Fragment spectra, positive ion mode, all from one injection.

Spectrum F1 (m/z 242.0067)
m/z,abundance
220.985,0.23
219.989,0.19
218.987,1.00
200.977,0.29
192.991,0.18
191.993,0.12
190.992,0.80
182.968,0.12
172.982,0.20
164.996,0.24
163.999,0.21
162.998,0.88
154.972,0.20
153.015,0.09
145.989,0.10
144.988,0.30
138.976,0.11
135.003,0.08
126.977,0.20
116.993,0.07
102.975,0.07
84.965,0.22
Reads as inorganic or metal-containing ion. Estimated probability 0.80. It comes off at 0.3 min.

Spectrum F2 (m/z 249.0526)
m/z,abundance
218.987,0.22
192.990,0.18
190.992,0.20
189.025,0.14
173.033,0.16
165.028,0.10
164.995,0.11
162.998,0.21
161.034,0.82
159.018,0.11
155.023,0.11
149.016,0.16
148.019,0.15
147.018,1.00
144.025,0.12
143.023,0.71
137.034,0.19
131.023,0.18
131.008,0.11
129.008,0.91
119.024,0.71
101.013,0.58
Likely calcium adduct ion: CaC11H14N2Cl+. Estimated probability 0.58. It comes off at 0.3 min.

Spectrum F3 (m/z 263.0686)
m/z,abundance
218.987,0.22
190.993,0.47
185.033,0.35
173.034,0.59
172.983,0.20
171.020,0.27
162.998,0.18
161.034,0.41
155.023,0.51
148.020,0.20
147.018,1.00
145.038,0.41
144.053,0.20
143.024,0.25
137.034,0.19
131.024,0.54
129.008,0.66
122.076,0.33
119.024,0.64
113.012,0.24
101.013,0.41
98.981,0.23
Candidate ion formulas, none certain: C12H11N2O5+ 0.29. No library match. It comes off at 0.4 min.

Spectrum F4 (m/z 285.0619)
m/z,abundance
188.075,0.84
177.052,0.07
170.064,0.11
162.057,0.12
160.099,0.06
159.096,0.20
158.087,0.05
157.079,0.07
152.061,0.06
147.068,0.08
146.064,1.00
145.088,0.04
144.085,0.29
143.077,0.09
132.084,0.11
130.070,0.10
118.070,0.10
Tentative composition C11H14N2O5P+. This scan alone may not settle the call. Some main peaks are unassigned, so the spectrum may be mixed. It comes off at 0.9 min.

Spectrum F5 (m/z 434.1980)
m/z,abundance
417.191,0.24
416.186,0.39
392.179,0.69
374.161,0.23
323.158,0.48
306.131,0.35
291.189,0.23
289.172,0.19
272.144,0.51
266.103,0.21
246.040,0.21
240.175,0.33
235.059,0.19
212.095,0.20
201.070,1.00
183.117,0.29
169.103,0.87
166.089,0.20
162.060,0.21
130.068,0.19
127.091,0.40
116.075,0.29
Neutral losses: H2O to 416.186, C6H10O5 to 272.144. Low-mass fragments fit 169.103 C13H13+. Formula: undetermined. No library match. It comes off at 0.9 min.

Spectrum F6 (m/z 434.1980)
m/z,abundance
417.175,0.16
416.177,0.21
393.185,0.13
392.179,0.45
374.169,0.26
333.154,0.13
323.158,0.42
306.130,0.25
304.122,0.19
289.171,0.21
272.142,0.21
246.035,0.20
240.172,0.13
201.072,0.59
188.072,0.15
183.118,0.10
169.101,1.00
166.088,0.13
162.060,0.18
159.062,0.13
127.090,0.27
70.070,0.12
Neutral losses: NH3 to 417.175, C6H10O5 to 272.142. Candidate ion formulas, none certain: C18H32N3O7S+ 0.57. Top candidate: [M+H]+ of C18H31N3O7S. Under C18H32N3O7S+: fragments: 417.175 C18H29N2O7S+, 392.179 C17H30NO7S+, 374.169 C17H28NO6S+, 246.035 C7H8N3O7+, 240.172 C12H22N3O2+, 188.072 C11H10NO2+, 183.118 C14H15+, 169.101 C13H13+, 166.088 C9H12NO2+, 162.060 C6H12NO2S+. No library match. It comes off at 0.9 min.

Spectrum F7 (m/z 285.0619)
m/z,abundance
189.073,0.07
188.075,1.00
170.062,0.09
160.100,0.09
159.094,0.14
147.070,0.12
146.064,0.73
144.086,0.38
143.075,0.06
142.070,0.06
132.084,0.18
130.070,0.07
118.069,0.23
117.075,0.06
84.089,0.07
Tentative composition C11H14N2O5P+. This scan alone may not settle the call. Some main peaks are unassigned, so the spectrum may be mixed. It comes off at 1.3 min.

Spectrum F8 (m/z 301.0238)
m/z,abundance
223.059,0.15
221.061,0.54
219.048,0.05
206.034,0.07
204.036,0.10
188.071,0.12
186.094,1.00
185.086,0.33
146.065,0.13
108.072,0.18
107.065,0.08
Candidate ion formulas, none certain: C12H14ClN2OS2+ 0.57. Top candidate: [M+H]+ of C12H13ClN2OS2. Under C12H14ClN2OS2+: peaks explained: 186.094 C12H12NO+, 146.065 C6H12NOS+. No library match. It comes off at 1.6 min.

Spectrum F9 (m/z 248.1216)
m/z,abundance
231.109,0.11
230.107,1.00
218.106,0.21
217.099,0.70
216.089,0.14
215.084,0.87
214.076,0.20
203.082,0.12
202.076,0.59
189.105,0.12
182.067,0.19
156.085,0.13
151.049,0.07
Reads as metal adduct ion. Estimated probability 0.51. It comes off at 2.6 min.

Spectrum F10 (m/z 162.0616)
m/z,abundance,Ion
162.059,0.57,C6H12NO2S+ precursor
145.054,0.10,
144.049,0.69,C6H10NOS+ (H2O lost)
134.065,0.41,C5H12NOS+ (CO lost)
133.057,0.08,
117.060,0.13,
116.054,1.00,C5H10NS+ (CH2O2 lost)
107.053,0.16,C4H11OS+ (C2HNO lost)
106.069,0.05,C4H12NS+ (C2O2 lost)
105.050,0.07,
91.059,0.05,C4H11S+ (C2HNO2 lost)
89.044,0.40,C4H9S+ (C2H3NO2 lost)
Ion C6H12NO2S+, likely [M+H]+ of C6H11NO2S; structure open. Estimated probability 0.83. It comes off at 2.7 min.

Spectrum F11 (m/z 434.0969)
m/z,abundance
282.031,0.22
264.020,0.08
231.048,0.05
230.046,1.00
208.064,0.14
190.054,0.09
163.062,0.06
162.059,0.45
Candidate ion formulas, none certain: C15H21N3O10P+ 0.32. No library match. It comes off at 2.8 min.

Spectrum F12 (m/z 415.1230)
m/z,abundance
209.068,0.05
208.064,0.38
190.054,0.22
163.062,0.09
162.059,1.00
Candidate ion formulas, none certain: C14H27N2O8S2+ 0.20. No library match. It comes off at 2.9 min.

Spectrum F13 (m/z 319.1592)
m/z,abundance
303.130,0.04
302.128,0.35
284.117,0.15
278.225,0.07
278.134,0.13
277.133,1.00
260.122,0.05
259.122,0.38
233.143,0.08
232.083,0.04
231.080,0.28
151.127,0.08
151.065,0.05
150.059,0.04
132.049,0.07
Reads as metal adduct ion. Estimated probability 0.55. It comes off at 2.9 min.

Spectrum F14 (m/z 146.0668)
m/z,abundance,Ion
146.064,0.41,C6H12NOS+ precursor
130.050,0.05,
129.051,0.25,
128.054,1.00,C6H10NS+ (H2O lost)
118.067,0.06,
117.061,0.09,
105.050,0.08,
91.060,0.11,C4H11S+ (C2HNO lost)
Ion C6H12NOS+, likely [M+H]+ of C6H11NOS; structure open. Estimated probability 0.88. It comes off at 3.1 min.

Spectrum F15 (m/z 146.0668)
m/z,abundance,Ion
146.064,0.42,C6H12NOS+ precursor
130.047,0.05,
129.051,0.30,
128.054,1.00,C6H10NS+ (H2O lost)
118.069,0.06,C5H12NS+ (CO lost)
117.062,0.09,
105.050,0.05,
91.059,0.15,C4H11S+ (C2HNO lost)
Ion C6H12NOS+, likely [M+H]+ of C6H11NOS; structure open. Estimated probability 0.88. It comes off at 3.1 min.

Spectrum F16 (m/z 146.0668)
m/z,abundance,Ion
146.064,0.33,C6H12NOS+ precursor
130.046,0.05,
129.051,0.33,
128.054,1.00,C6H10NS+ (H2O lost)
118.068,0.05,C5H12NS+ (CO lost)
117.063,0.08,
105.049,0.07,
91.059,0.17,C4H11S+ (C2HNO lost)
Ion C6H12NOS+, likely [M+H]+ of C6H11NOS; structure open. Estimated probability 0.88. It comes off at 3.2 min.

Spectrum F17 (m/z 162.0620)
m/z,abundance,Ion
162.059,1.00,C6H12NO2S+ precursor
144.048,0.40,C6H10NOS+ (H2O lost)
134.065,0.11,C5H12NOS+ (CO lost)
120.049,0.10,C4H10NOS+ (C2H2O lost)
117.057,0.06,
116.054,0.71,C5H10NS+ (CH2O2 lost)
92.054,0.06,C3H10NS+ (C3H2O2 lost)
89.044,0.21,C4H9S+ (C2H3NO2 lost)
Ion C6H12NO2S+, likely [M+H]+ of C6H11NO2S; structure open. Estimated probability 0.85. It comes off at 3.3 min.

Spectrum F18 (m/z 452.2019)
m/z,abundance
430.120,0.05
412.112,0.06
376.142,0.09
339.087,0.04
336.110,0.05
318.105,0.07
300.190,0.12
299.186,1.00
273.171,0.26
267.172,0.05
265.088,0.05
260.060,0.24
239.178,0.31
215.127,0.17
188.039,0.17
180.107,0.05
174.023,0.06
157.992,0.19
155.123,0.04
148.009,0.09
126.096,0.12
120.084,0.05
Candidate ion formulas, none certain: C25H30N3O3S+ 0.26. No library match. It comes off at 3.6 min.

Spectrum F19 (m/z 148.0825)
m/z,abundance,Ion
148.080,0.61,C6H14NOS+ precursor
146.063,0.04,
131.074,0.04,
130.070,0.62,C6H12NS+ (H2O lost)
128.054,0.05,
120.085,0.17,C5H14NS+ (CO lost)
118.069,0.08,C5H12NS+ (CH2O lost)
107.073,0.07,
106.070,1.00,C4H12NS+ (C2H2O lost)
105.050,0.13,
104.062,0.07,
103.059,0.37,C5H11S+ (CH3NO lost)
95.054,0.05,
94.071,0.12,
91.060,0.05,
79.061,0.04,
77.044,0.05,C3H9S+ (C3H5NO lost)
Ion C6H14NOS+, likely [M+H]+ of C6H13NOS; structure open. Estimated probability 0.83. It comes off at 3.7 min.

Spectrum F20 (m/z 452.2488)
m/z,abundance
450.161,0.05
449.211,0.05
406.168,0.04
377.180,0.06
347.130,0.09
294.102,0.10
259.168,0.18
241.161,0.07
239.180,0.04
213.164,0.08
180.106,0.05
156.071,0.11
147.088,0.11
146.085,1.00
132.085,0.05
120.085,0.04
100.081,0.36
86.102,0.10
Tentative composition C20H38NO10+. This spectrum alone may not be enough to confirm it. Some main peaks are unassigned, so the spectrum may be mixed. It comes off at 3.7 min.

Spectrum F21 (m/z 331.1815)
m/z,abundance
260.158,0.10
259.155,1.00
Candidate ion formulas, none certain: C14H27N4O3S+ 0.13. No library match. It comes off at 3.8 min.

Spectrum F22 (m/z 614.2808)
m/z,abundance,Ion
537.241,0.05,
536.237,0.15,C27H35N3NaO7+ (C6H6 lost)
520.273,0.20,
502.259,0.19,
500.218,0.06,
498.290,0.10,
484.249,0.15,
481.281,0.05,
480.279,0.23,
464.272,0.09,
463.273,0.32,
462.270,1.00,
395.257,0.15,
338.258,0.07,
337.255,0.30,
319.244,0.06,
227.148,0.05,
208.067,0.06,
148.008,0.14,
126.027,0.07,
Tentative composition C33H41N3NaO7+. This ion alone may not settle the call. Estimated probability 0.55. It comes off at 4.2 min.

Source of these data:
Organism: Mus musculus
MS platform: impact
Study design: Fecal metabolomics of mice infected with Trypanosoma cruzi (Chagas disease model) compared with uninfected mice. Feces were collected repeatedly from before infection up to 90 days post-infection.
Sample: treatment: Trypanosoma cruzi infection (CL+Luc); health: Chagas disease (infected); extract: 50% methanol; method: LC-MS C18 positive ESI, maXis Impact; time: day 49 post-infection; infection phase: post; latitude and longitude as deposited: 32.84 N, 117.26 W; material: feces
Repository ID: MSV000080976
